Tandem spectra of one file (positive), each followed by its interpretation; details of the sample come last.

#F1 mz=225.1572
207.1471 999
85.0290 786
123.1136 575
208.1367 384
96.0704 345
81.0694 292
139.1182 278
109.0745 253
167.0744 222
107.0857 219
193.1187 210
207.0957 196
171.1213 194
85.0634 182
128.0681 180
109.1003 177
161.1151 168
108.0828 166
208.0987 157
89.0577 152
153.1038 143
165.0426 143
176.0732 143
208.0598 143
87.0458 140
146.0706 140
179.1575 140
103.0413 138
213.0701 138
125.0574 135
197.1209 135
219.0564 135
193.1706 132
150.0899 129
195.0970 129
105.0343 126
Losses from the precursor: H2O to 207.1471. Retention 164 s.

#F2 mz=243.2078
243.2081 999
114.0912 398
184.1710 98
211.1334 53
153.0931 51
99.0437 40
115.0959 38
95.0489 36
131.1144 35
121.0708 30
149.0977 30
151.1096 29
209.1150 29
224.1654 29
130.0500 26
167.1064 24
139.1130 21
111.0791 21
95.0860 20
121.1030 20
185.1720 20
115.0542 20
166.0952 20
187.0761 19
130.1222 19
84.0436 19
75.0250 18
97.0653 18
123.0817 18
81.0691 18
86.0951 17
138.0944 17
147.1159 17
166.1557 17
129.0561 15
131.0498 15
Best ion formula, uncertain: C13H27N2O2+. Confidence 0.85. Retention 166 s.
Peak assignments: m/z 95.0489 C6H7O+ | m/z 95.0860 C7H11+ | m/z 97.0653 C6H9O+ | m/z 99.0437 C5H7O2+ | m/z 114.0912 C6H12NO+ | m/z 115.0542 C9H7+ | m/z 123.0817 C8H11O+ | m/z 130.1222 C7H16NO+ | m/z 139.1130 C9H15O+ | m/z 184.1710 C11H22NO+ (loss of C2H5NO) | m/z 243.2081 precursor

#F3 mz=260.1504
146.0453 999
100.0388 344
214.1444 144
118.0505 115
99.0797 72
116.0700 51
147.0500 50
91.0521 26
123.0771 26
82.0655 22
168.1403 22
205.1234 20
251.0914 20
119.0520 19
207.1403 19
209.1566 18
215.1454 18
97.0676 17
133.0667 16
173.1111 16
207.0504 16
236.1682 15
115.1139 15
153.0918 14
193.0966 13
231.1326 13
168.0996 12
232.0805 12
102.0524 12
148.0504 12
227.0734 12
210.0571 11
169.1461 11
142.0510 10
Best ion formula, uncertain: C12H22NO5+. This scan alone may not settle the call. Confidence 0.87. Retention 166 s.
Peak assignments: m/z 100.0388 C4H6NO2+ | m/z 118.0505 C4H8NO3+ | m/z 146.0453 C5H8NO4+ | m/z 214.1444 C11H20NO3+ (loss of CH2O2)

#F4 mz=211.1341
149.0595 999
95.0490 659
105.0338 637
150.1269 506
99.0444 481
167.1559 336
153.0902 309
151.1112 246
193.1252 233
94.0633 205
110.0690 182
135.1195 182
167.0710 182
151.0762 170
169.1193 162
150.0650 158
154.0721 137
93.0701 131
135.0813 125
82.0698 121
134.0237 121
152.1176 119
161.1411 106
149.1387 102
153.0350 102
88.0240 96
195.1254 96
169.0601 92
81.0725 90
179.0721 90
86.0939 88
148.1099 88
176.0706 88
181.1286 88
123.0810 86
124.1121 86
By mass alone: 151.0762 C9H11O2+, 135.0813 C9H11O+, 123.0810 C8H11O+, 99.0444 C5H7O2+, 93.0701 C7H9+. Retention 167 s.

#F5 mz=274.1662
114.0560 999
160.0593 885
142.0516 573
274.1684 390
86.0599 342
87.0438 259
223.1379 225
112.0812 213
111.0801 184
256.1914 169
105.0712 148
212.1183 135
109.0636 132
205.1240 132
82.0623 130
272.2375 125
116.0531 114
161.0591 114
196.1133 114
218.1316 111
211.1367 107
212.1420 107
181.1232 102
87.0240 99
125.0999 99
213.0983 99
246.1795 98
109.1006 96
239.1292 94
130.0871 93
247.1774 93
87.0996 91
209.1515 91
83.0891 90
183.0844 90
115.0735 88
Best ion formula, uncertain: C13H24NO5+. Retention 169 s.

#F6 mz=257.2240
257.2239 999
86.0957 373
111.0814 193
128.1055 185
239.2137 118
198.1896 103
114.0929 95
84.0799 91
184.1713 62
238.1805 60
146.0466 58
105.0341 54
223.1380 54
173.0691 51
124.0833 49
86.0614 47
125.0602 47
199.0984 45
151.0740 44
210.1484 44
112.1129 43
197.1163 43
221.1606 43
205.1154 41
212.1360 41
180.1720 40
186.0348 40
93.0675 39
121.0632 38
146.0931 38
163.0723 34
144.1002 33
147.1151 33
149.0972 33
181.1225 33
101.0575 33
Best ion formula, uncertain: C14H29N2O2+. Retention 169 s.

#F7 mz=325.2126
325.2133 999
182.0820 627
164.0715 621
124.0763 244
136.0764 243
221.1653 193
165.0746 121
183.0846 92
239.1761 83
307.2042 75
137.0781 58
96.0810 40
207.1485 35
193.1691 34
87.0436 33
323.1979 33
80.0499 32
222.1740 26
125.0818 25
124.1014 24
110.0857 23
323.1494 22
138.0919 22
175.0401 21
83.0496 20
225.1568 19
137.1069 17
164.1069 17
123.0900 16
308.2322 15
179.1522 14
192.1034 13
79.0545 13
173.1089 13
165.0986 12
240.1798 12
C17H29N2O4+; most likely C17H28N2O4 as [M+H]+. No structure assigned. This scan alone may not settle the call. Confidence 0.71. Retention 170 s.
Peak assignments: m/z 80.0499 C5H6N+ | m/z 87.0436 C4H7O2+ | m/z 96.0810 C6H10N+ | m/z 124.0763 C7H10NO+ | m/z 136.0764 C8H10NO+ | m/z 164.0715 C9H10NO2+ | m/z 182.0820 C9H12NO3+ | m/z 221.1653 C13H21N2O+ | m/z 239.1761 C13H23N2O2+ (loss of C4H6O2) | m/z 325.2133 precursor

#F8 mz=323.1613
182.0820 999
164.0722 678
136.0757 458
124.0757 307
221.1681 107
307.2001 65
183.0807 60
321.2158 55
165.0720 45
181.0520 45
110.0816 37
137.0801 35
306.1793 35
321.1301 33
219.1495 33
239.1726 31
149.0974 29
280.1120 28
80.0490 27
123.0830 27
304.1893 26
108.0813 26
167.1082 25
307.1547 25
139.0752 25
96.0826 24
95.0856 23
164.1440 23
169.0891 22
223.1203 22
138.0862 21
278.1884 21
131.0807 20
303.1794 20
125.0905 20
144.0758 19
Best ion formula, uncertain: C16H23N2O5+. This scan alone may not settle the call. Confidence 0.84. Retention 170 s.
Peak assignments: m/z 124.0757 C7H10NO+ | m/z 136.0757 C8H10NO+ | m/z 164.0722 C9H10NO2+ | m/z 182.0820 C9H12NO3+ | m/z 183.0807 C13H11O+

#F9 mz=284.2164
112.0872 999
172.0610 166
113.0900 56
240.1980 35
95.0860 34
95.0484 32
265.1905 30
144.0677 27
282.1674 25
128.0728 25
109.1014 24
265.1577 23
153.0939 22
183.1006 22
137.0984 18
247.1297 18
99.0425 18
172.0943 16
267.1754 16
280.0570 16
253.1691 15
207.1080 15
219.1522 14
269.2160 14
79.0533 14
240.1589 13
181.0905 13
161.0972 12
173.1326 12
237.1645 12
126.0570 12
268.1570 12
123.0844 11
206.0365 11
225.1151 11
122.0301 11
Formula candidates: C15H30N3S+ 0.11. By mass alone: 112.0872 C5H10N3+. Retention 171 s.

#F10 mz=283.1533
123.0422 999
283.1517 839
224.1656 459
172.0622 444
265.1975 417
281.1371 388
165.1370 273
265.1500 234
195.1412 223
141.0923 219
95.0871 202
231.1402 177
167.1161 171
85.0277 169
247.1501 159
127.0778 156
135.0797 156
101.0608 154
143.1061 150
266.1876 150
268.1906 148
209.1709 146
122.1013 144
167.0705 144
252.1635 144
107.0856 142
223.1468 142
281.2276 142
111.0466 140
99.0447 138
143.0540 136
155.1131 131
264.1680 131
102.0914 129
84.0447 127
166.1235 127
By mass alone: 166.1235 C10H16NO+, 107.0856 C8H11+, 102.0914 C5H12NO+, 99.0447 C5H7O2+, 84.0447 C4H6NO+. Retention 174 s.

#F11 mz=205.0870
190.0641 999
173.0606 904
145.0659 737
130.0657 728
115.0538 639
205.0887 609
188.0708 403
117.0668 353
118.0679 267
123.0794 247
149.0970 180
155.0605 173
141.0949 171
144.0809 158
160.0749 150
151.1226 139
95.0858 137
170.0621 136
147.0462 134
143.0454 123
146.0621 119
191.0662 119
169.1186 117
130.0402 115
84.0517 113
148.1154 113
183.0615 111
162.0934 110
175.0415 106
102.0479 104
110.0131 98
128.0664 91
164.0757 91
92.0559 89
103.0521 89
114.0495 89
Losses from the precursor: CH4O to 173.0606, C2H4O2 to 145.0659. By mass alone: 149.0970 C10H13O+, 144.0809 C10H10N+, 130.0657 C9H8N+, 95.0858 C7H11+. Commonly read as 130.0657 (indole methylene), though other structures fit. Retention 175 s.

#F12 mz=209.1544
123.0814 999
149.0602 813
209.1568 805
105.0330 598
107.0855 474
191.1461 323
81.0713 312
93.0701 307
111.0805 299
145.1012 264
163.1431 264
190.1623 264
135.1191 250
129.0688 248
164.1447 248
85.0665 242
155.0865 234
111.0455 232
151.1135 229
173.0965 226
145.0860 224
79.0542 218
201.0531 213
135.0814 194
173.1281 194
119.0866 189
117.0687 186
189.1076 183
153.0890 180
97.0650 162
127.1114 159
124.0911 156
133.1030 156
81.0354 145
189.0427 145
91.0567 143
By mass alone: 135.0814 C9H11O+, 123.0814 C8H11O+, 119.0866 C9H11+, 111.0805 C7H11O+, 107.0855 C8H11+, 97.0650 C6H9O+, 93.0701 C7H9+, 79.0542 C6H7+. Retention 178 s.

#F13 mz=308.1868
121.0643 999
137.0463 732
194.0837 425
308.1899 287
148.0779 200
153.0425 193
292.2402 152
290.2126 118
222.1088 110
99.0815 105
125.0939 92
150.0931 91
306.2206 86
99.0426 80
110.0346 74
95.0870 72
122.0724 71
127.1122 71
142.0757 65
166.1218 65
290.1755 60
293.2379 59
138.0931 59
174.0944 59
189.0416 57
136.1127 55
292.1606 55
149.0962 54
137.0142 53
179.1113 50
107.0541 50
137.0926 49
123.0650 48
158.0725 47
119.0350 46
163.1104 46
C17H26NO4+; most likely C17H25NO4 as [M+H]+. No structure assigned. Retention 178 s.

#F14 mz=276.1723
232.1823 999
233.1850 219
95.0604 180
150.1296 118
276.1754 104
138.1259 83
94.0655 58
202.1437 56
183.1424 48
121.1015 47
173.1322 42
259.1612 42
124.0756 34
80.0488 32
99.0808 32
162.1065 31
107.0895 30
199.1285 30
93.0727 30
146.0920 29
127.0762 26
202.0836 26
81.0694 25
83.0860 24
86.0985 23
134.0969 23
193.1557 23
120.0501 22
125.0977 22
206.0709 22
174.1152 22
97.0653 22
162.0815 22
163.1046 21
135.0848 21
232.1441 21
C15H22N3O2+; most likely C15H21N3O2 as [M+H]+. No structure assigned. This scan alone may not settle the call. Confidence 0.73. Retention 180 s.
Peak assignments: m/z 94.0655 C6H8N+ | m/z 95.0604 C5H7N2+ | m/z 121.1015 C9H13+ | m/z 173.1322 C13H17+ | m/z 232.1823 C14H22N3+ (loss of CO2)

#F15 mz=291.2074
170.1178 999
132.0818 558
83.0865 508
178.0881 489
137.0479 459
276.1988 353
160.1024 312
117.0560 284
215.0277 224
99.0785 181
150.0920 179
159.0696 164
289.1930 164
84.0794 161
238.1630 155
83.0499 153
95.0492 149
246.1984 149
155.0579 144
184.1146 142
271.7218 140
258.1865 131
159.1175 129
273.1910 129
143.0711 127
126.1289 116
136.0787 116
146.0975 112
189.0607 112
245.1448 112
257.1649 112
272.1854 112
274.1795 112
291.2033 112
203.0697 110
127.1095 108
Best ion formula, uncertain: C17H27N2O2+. This scan alone may not settle the call. Retention 181 s.

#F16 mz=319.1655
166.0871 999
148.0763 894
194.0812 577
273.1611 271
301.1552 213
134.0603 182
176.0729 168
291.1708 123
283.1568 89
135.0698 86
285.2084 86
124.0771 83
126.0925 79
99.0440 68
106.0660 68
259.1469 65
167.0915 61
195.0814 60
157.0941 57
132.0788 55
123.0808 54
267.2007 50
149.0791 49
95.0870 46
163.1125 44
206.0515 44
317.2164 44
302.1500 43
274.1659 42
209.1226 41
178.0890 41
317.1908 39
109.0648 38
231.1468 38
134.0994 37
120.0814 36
C17H23N2O4+; most likely C17H22N2O4 as [M+H]+. No structure assigned. Confidence 0.84. Retention 182 s.
Peak assignments: m/z 99.0440 C5H7O2+ | m/z 106.0660 C7H8N+ | m/z 123.0808 C8H11O+ | m/z 124.0771 C7H10NO+ | m/z 126.0925 C7H12NO+ | m/z 134.0603 C8H8NO+ | m/z 148.0763 C9H10NO+ | m/z 163.1125 C11H15O+ | m/z 166.0871 C9H12NO2+ | m/z 194.0812 C10H12NO3+ | m/z 195.0814 C14H11O+ | m/z 273.1611 C16H21N2O2+ (loss of CH2O2) | m/z 291.1708 C16H23N2O3+ (loss of CO) | m/z 301.1552 C17H21N2O3+ (loss of H2O)

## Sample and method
Source: Homo sapiens
Acquired on: maXis
Run details: treatment: antibiotic use: Never; clinical group: rotavirus vaccine responder; material: stool; extract: 90% ethanol; cesarean delivery: No
Project: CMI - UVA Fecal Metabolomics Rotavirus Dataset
